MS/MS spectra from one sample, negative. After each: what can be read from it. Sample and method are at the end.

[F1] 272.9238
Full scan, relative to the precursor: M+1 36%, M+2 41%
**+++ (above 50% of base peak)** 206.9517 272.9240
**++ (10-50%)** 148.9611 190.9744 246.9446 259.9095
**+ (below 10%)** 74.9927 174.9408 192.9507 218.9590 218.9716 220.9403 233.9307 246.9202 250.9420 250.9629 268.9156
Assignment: Likely inorganic or metal-containing ion. Estimated probability 0.80. Observed at 13.1 min. CE 35.

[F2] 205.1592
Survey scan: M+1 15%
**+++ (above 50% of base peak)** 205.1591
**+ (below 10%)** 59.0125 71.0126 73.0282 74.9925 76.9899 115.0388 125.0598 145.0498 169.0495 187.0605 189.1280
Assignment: Tentative composition C14H21O-. A better scan would help confirm this. Observed at 12.9 min. CE 35.

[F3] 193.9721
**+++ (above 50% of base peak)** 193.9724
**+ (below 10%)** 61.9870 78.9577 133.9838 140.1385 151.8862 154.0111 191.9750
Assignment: Likely inorganic or metal-containing ion. Estimated probability 0.65. Observed at 12.8 min. CE 35.

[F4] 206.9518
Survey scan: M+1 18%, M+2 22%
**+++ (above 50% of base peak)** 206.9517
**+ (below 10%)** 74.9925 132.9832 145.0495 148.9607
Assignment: Likely inorganic or metal-containing ion. A better scan would help confirm this. Estimated probability 0.78. Observed at 13.2 min. CE 35.

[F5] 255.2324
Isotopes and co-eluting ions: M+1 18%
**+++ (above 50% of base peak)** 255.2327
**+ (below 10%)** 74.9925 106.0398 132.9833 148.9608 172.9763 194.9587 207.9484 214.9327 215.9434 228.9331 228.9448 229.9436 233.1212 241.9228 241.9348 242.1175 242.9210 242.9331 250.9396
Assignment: Composition C16H31O2-; not identified further. Observed at 13.0 min. CE 35.

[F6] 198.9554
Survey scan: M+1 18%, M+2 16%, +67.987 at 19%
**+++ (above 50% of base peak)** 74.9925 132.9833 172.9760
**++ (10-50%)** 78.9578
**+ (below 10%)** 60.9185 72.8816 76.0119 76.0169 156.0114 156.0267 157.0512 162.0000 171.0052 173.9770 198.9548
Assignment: Likely inorganic or metal-containing ion. Estimated probability 0.80. Observed at 13.2 min. CE 35.

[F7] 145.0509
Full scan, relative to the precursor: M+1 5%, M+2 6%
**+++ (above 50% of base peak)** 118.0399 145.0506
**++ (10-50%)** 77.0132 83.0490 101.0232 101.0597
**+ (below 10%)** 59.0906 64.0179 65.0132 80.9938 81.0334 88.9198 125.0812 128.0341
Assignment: Tentative composition C6H9O4-. This spectrum alone may not be enough to confirm it. Observed at 13.1 min. CE 35.

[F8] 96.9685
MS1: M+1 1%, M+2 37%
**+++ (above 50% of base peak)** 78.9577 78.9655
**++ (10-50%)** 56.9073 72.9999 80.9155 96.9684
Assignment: Likely inorganic or metal-containing ion. Estimated probability 0.80. Observed at 13.1 min. CE 35.

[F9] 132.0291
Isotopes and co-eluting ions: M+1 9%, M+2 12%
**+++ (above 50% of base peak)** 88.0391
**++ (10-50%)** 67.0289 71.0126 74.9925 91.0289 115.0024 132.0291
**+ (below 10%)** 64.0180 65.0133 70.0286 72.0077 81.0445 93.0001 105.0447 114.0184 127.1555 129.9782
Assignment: Neutral losses: NH3 to 115.0024, CO2 to 88.0391. Observed at 13.1 min. CE 35.

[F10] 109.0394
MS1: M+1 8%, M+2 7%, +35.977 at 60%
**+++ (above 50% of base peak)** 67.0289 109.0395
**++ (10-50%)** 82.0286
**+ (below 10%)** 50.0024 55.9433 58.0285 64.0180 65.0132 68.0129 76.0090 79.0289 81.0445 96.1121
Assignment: Neutral losses: HCN to 82.0286, C2H2O to 67.0289. Observed at 13.2 min. CE 35.

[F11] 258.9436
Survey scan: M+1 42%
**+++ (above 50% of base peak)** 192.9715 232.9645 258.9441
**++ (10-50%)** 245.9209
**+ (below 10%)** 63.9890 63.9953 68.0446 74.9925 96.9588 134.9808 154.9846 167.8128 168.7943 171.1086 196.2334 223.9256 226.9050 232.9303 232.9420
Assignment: Likely inorganic or metal-containing ion. Estimated probability 0.80. Observed at 13.0 min. CE 35.

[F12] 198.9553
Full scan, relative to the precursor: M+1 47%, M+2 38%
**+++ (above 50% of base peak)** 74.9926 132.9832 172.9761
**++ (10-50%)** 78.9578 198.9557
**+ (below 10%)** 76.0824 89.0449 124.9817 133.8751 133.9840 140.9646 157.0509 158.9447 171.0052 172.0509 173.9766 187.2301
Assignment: Likely inorganic or metal-containing ion. Estimated probability 0.80. Observed at 13.0 min. CE 35.

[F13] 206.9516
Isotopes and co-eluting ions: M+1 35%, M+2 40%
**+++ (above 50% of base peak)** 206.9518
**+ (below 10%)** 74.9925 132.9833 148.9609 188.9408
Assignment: Likely inorganic or metal-containing ion. A better scan would help confirm this. Estimated probability 0.78. Observed at 13.0 min. CE 35.

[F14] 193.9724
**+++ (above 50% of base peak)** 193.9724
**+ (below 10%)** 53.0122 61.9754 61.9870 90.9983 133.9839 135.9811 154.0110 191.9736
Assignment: Likely inorganic or metal-containing ion. Estimated probability 0.80. Observed at 13.1 min. CE 35.

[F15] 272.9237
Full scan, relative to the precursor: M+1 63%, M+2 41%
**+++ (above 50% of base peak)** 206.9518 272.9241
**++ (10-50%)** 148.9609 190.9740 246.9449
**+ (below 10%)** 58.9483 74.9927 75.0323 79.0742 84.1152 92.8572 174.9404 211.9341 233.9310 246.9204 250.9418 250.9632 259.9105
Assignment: Likely inorganic or metal-containing ion. Estimated probability 0.80. Observed at 12.9 min. CE 35.

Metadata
Instrument: Q Exactive
Sample: treatment: 13C7,15N-labelled homarine; setting: Puget Sound seawater, 8 m depth, summer; time: 48 hours; dose: 90 nM; material: marine particulate matter on filter; method: HILIC negative mode DDA; latitude and longitude as deposited: 48.15 N, 123.01 W
Study: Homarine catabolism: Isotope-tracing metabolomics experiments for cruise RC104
